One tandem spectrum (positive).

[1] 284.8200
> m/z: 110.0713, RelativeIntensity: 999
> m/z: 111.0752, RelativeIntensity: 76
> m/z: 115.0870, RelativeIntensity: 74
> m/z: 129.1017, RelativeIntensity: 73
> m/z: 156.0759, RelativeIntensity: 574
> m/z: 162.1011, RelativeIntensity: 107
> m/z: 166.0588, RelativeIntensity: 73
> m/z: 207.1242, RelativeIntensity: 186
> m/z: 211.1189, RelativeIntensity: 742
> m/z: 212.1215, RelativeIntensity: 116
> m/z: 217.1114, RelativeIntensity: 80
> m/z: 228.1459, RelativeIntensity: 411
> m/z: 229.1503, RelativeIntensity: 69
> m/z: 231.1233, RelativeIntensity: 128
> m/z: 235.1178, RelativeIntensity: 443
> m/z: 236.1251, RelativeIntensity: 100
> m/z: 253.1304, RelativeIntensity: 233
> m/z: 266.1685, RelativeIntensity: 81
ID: Formula: undetermined. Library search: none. tR 47 s.

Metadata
Source: Staphylococcus aureus
MS platform: maXis
Study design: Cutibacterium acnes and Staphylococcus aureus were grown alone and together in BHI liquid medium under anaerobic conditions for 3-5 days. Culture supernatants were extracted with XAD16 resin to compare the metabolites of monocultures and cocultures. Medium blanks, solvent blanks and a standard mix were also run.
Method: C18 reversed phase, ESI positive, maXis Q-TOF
Medium: BHI liquid medium
Treatment: monoculture
Setting: anaerobic culture
Strain: JE2
Material: culture supernatant XAD16 extract
Dataset: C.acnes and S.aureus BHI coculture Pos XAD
